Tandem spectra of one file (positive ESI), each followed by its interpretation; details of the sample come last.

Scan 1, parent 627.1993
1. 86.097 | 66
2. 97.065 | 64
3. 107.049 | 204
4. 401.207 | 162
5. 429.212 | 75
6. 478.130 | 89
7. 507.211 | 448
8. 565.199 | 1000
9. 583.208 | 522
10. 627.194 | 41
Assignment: Mass differences fit CO2 to 583.208. By mass alone: 107.049 C7H7O+, 97.065 C6H9O+, 86.097 C5H12N+. tR 6.5 min.

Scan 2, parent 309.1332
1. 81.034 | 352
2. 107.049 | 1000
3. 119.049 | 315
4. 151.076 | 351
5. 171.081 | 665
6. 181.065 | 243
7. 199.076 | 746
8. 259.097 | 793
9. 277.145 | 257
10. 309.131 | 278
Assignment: Ion C16H21O6+, likely [M+H]+ of C16H20O6; structure open. Estimated probability 0.82. tR 6.7 min.
Peak assignments: 81.034 = C5H5O+; 107.049 = C7H7O+; 119.049 = C8H7O+; 151.076 = C9H11O2+; 171.081 = C12H11O+; 181.065 = C13H9O+; 199.076 = C13H11O2+; 259.097 = C15H15O4+ (CH6O2 lost); 309.131 = C16H21O6+ precursor

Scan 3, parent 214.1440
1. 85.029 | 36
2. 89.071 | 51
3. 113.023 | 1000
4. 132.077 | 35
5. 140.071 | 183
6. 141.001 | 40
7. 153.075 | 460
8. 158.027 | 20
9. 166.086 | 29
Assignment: Ion C11H20NO3+, likely [M+H]+ of C11H19NO3; structure open. Estimated probability 0.83. tR 6.6 min.
Peak assignments: 113.023 = C5H5O3+; 140.071 = C7H10NO2+ (C4H10O lost)

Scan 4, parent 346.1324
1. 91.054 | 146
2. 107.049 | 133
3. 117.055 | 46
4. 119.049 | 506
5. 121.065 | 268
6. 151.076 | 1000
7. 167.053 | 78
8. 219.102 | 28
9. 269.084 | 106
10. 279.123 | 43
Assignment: Best ion formula, uncertain: C15H24NO6S+. Class: Carboxylic acids and derivatives. Estimated probability 0.81. tR 6.6 min.
Peak assignments: 91.054 = C7H7+; 107.049 = C7H7O+; 117.055 = C5H9O3+; 119.049 = C8H7O+; 121.065 = C8H9O+; 151.076 = C9H11O2+; 167.053 = C9H11OS+; 269.084 = C13H17O4S+ (C2H7NO2 lost); 279.123 = C15H19O5+ (H5NOS lost)

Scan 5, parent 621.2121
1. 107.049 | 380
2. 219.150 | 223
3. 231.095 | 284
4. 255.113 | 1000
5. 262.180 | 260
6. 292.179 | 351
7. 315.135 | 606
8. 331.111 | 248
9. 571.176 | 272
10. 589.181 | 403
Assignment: By mass alone: 107.049 C7H7O+. tR 6.6 min.

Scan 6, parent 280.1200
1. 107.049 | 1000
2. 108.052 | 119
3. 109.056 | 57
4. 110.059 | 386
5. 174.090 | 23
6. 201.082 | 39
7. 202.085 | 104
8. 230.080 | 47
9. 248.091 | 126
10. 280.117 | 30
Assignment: By mass alone: 107.049 C7H7O+. tR 6.5 min.

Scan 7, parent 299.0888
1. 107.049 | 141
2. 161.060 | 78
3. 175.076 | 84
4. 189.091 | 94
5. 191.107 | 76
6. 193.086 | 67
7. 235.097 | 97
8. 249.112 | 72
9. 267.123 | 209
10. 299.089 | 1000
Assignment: Ion C15H16NaO5+, likely [M+Na]+ of C15H16O5; structure open. This ion alone may not settle the call. Estimated probability 0.86. tR 6.6 min.
Peak assignments: 107.049 = C7H7O+; 161.060 = C10H9O2+; 175.076 = C11H11O2+; 189.091 = C12H13O2+; 191.107 = C12H15O2+; 193.086 = C11H13O3+; 235.097 = C13H15O4+ (C2HNaO lost); 299.089 = C15H16NaO5+ precursor

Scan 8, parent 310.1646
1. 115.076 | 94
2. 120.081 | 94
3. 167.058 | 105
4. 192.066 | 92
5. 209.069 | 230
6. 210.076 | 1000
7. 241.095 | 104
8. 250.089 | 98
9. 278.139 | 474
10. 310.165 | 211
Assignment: Best ion formula, uncertain: C16H24NO5+. Estimated probability 0.52. tR 6.5 min.
Peak assignments: 115.076 = C6H11O2+; 120.081 = C8H10N+; 167.058 = C8H9NO3+•; 192.066 = C10H10NO3+; 209.069 = C10H11NO4+•; 210.076 = C10H12NO4+; 241.095 = C11H15NO5+•; 278.139 = C15H20NO4+ (CH4O lost); 310.165 = C16H24NO5+ precursor

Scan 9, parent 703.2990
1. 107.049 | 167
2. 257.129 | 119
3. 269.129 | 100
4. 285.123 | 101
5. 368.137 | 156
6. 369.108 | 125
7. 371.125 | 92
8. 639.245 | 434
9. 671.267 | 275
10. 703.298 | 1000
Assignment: By mass alone: 107.049 C7H7O+. tR 6.5 min.

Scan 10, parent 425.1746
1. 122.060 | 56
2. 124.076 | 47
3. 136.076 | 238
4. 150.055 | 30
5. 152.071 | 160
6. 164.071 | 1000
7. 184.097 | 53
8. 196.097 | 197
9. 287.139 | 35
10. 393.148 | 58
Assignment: Tentative formulas, best first: C20H29N2O6S+ 0.74. If right, neutral C20H28N2O6S, [M+H]+. Assuming C20H29N2O6S+: peaks explained: 393.148 C19H25N2O5S+, 196.097 C10H14NO3+, 184.097 C9H14NO3+, 164.071 C9H10NO2+, 152.071 C8H10NO2+, 136.076 C8H10NO+, 124.076 C7H10NO+, 122.060 C7H8NO+. tR 6.4 min.

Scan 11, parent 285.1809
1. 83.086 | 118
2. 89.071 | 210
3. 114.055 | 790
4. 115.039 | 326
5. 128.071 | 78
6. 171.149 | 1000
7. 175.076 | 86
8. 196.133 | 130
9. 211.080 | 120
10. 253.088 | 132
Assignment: Best ion formula, uncertain: C14H25N2O4+. This scan alone may not settle the call. Estimated probability 0.73. tR 6.7 min.
Peak assignments: 83.086 = C6H11+; 89.071 = C3H9N2O+; 114.055 = C5H8NO2+; 115.039 = C5H7O3+; 128.071 = C6H10NO2+; 171.149 = C9H19N2O+; 175.076 = C11H11O2+; 196.133 = C11H18NO2+ (C3H7NO2 lost)

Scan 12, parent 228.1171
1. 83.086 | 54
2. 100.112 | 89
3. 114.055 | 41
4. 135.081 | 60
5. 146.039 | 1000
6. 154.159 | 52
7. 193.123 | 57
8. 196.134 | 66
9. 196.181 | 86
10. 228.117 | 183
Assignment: By mass alone: 135.081 C9H11O+, 100.112 C6H14N+, 83.086 C6H11+. Tentative formulas, best first: C10H18N3OS+ 0.09. tR 6.4 min.

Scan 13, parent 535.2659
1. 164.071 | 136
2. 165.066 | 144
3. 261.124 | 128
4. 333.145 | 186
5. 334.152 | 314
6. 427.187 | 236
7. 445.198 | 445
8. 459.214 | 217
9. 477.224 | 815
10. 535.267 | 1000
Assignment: No annotation. tR 6.7 min.

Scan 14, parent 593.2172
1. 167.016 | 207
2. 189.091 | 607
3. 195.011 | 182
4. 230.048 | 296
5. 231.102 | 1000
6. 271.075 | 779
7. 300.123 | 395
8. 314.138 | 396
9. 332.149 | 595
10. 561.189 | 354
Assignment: Tentative formulas, best first: C28H37N2O10S+ 0.10. tR 6.8 min.

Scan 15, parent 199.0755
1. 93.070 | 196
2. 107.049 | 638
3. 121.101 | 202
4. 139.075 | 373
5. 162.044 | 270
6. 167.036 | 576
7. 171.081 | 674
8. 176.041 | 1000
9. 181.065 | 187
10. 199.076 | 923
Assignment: Best ion formula, uncertain: C13H11O2+. tR 6.5 min.

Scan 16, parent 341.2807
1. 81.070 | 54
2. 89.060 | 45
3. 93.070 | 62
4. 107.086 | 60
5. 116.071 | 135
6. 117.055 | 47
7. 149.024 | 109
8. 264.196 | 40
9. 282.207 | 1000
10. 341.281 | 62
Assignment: Best ion formula, uncertain: C19H37N2O3+. Estimated probability 0.56. tR 6.4 min.
Peak assignments: 81.070 = C6H9+; 93.070 = C7H9+; 107.086 = C8H11+; 116.071 = C5H10NO2+; 117.055 = C5H9O3+; 282.207 = C16H28NO3+ (C3H9N lost); 341.281 = C19H37N2O3+ precursor

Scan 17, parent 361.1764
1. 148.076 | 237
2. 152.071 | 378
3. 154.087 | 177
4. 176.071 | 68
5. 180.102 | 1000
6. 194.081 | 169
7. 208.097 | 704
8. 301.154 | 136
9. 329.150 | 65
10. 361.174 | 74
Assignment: Best ion formula, uncertain: C19H25N2O5+. Estimated probability 0.57. tR 6.4 min.
Peak assignments: 148.076 = C9H10NO+; 152.071 = C8H10NO2+; 154.087 = C8H12NO2+; 176.071 = C10H10NO2+; 180.102 = C10H14NO2+; 194.081 = C10H12NO3+; 208.097 = C11H14NO3+; 301.154 = C17H21N2O3+ (C2H4O2 lost); 329.150 = C18H21N2O4+ (CH4O lost); 361.174 = C19H25N2O5+ precursor

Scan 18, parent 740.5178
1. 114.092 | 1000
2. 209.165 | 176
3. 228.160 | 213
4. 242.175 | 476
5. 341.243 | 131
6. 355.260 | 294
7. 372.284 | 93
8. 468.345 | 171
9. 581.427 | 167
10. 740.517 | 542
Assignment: Tentatively COC(=O)CCCCCNC(=O)CCCCCNC(=O)CCCCCNC(=O)CCCCCNC(=O)CCCCCNC(=O)CCCCC(=O)OC or a related isomer (C38H69N5O9, [M+H]+). Class: Fatty Acyls. Estimated probability 0.52. tR 6.7 min.
Peak assignments: 114.092 = C6H12NO+; 209.165 = C12H21N2O+; 228.160 = C12H22NO3+; 242.175 = C13H24NO3+; 341.243 = C18H33N2O4+; 355.260 = C19H35N2O4+; 468.345 = C25H46N3O5+; 581.427 = C31H57N4O6+; 740.517 = C38H70N5O9+ precursor
Structure candidates for C38H69N5O9 [M+H]+, most likely first: 0.41 COC(=O)CCCCCNC(=O)CCCCCNC(=O)CCCCCNC(=O)CCCCCNC(=O)CCCCCNC(=O)CCCCC(=O)OC; 0.59 not listed

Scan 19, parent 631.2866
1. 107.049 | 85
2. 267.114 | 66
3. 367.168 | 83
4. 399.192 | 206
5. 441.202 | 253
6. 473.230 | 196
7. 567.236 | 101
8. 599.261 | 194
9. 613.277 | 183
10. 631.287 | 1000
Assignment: Best ion formula, uncertain: C32H43N2O11+. Estimated probability 0.73. tR 6.5 min.
Peak assignments: 107.049 = C7H7O+; 267.114 = C16H15N2O2+; 399.192 = C22H27N2O5+; 441.202 = C24H29N2O6+; 473.230 = C25H33N2O7+; 567.236 = C30H35N2O9+ (C2H8O2 lost); 599.261 = C31H39N2O10+ (CH4O lost); 613.277 = C32H41N2O10+ (H2O lost); 631.287 = C32H43N2O11+ precursor

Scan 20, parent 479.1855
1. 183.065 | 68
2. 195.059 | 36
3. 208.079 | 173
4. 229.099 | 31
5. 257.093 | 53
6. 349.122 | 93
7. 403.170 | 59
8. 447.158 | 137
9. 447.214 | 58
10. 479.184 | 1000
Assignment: Mass differences fit CH4O to 447.158. tR 6.8 min.

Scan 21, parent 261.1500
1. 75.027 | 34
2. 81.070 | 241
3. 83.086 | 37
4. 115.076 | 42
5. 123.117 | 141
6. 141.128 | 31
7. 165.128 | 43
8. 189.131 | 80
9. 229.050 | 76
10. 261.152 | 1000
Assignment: By mass alone: 165.128 C11H17O+, 141.128 C9H17O+, 123.117 C9H15+, 115.076 C6H11O2+, 83.086 C6H11+, 81.070 C6H9+. tR 6.4 min.

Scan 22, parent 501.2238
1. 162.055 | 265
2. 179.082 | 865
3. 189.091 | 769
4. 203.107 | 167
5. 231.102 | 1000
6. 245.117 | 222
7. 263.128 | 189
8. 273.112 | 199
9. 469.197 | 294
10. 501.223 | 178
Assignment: Ion C26H33N2O8+, likely [M+H]+ of C26H32N2O8; structure open. Estimated probability 0.88. tR 6.6 min.
Peak assignments: 162.055 = C9H8NO2+; 179.082 = C9H11N2O2+; 189.091 = C12H13O2+; 203.107 = C13H15O2+; 231.102 = C14H15O3+; 245.117 = C15H17O3+; 263.128 = C15H19O4+; 273.112 = C16H17O4+; 469.197 = C25H29N2O7+ (CH4O lost); 501.223 = C26H33N2O8+ precursor

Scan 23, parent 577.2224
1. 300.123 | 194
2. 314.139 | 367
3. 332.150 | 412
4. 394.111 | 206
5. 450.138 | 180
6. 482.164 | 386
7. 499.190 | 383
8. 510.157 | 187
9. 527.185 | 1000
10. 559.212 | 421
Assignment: Mass differences fit H2O to 559.212. tR 6.7 min.

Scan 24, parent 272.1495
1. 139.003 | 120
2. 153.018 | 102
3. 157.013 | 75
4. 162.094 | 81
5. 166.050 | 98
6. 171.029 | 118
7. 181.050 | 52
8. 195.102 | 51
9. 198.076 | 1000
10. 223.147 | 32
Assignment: Best ion formula, uncertain: C13H22NO5+. Estimated probability 0.56. tR 6.5 min.
Peak assignments: 157.013 = C6H5O5+; 171.029 = C7H7O5+; 195.102 = C11H15O3+ (C2H7NO2 lost); 198.076 = C9H12NO4+ (C4H10O lost)

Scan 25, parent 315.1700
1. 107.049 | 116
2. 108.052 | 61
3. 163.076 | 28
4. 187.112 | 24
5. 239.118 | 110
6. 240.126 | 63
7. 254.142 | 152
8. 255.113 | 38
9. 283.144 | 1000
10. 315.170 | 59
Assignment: Best ion formula, uncertain: C18H23N2O3+. Estimated probability 0.64. tR 6.5 min.
Peak assignments: 107.049 = C7H7O+; 239.118 = C15H15N2O+ (C3H8O2 lost); 254.142 = C16H18N2O+•; 283.144 = C17H19N2O2+ (CH4O lost); 315.170 = C18H23N2O3+ precursor

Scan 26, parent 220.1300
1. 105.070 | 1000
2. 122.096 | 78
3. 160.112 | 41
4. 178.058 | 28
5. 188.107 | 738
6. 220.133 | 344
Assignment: By mass alone: 122.096 C8H12N+. tR 6.8 min.

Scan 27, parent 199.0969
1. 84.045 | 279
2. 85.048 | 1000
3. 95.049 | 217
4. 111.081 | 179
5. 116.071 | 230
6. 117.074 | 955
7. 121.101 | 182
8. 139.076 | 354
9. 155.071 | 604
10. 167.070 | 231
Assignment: Best ion formula, uncertain: C10H15O4+. Estimated probability 0.87. tR 6.4 min.
Peak assignments: 95.049 = C6H7O+; 111.081 = C7H11O+ (C3H4O3 lost); 121.101 = C9H13+ (CH2O4 lost); 139.076 = C8H11O2+ (C2H4O2 lost); 155.071 = C8H11O3+ (C2H4O lost); 167.070 = C9H11O3+ (CH4O lost)

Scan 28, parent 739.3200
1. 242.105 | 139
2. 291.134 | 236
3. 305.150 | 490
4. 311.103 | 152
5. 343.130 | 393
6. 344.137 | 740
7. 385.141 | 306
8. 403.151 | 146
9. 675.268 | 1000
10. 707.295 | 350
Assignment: Mass differences fit CH4O to 707.295. tR 6.4 min.

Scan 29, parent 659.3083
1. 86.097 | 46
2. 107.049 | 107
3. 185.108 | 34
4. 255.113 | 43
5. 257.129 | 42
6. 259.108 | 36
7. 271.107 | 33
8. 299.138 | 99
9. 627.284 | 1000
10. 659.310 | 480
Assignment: Mass differences fit CH4O to 627.284. By mass alone: 107.049 C7H7O+. tR 6.7 min.

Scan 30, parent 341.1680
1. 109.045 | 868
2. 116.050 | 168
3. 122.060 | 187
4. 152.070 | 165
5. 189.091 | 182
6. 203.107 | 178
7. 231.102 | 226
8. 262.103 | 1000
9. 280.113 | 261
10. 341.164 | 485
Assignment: By mass alone: 122.060 C7H8NO+, 116.050 C8H6N+. tR 6.8 min.

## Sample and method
Source given for the study: environmental samples
Mass spectrometer: Q Exactive
Preparation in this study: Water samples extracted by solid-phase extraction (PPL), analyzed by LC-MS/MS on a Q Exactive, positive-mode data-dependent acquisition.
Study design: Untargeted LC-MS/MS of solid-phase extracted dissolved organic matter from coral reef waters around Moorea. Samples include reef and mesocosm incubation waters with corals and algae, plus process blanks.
Sample metadata: material: reef seawater dissolved organic matter (PPL extract); setting: coral reef, Moorea; extract: solid-phase extraction (PPL)
Title: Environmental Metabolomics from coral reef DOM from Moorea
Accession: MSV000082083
